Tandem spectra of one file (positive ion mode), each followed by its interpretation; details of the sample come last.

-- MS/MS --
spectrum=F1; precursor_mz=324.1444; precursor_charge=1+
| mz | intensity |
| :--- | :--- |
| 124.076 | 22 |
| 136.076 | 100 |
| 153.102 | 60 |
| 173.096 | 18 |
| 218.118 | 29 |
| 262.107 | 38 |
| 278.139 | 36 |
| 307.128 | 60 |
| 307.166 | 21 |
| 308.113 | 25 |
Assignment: Ion formula probably C16H22NO6+. A better scan would help confirm this. Estimated probability 0.82. Elutes at 188 s.
Peaks:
308.113 C15H18NO6+ loss of CH4
278.139 C15H20NO4+ loss of CH2O2
262.107 C14H16NO4+ loss of C2H6O2
218.118 C13H16NO2+
173.096 C12H13O+
136.076 C8H10NO+
124.076 C7H10NO+

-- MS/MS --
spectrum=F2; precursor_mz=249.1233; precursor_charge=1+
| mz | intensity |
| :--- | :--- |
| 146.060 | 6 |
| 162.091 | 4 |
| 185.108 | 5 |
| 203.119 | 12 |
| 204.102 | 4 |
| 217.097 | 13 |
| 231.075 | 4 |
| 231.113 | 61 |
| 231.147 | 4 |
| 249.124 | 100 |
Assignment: Ion formula C13H17N2O3+; adduct and structure open. A better scan would help confirm this. Estimated probability 0.97. Elutes at 194 s.
Peaks:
249.124 precursor
231.113 C13H15N2O2+ loss of H2O
217.097 C12H13N2O2+ loss of CH4O
204.102 C12H14NO2+ loss of CH3NO
203.119 C12H15N2O+ loss of CH2O2
185.108 C12H13N2+ loss of CH2O2 + H2O
162.091 C10H12NO+ loss of C3H5NO2
146.060 C9H8NO+

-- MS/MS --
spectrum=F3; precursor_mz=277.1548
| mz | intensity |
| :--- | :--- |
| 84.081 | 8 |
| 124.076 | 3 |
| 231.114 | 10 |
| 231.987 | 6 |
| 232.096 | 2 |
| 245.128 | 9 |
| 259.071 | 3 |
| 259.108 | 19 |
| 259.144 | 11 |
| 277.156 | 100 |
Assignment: Ion formula C15H21N2O3+; adduct and structure open. A better scan would help confirm this. Elutes at 195 s.

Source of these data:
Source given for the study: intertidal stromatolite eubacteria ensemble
MS platform: Q Exactive
Study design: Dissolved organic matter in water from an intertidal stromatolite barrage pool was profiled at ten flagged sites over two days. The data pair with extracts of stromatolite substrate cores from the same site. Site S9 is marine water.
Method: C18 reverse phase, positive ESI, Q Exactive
Site: S9
Material: pool water (dissolved organic matter)
Extract: methanol (100%)
Setting: marine water
Study: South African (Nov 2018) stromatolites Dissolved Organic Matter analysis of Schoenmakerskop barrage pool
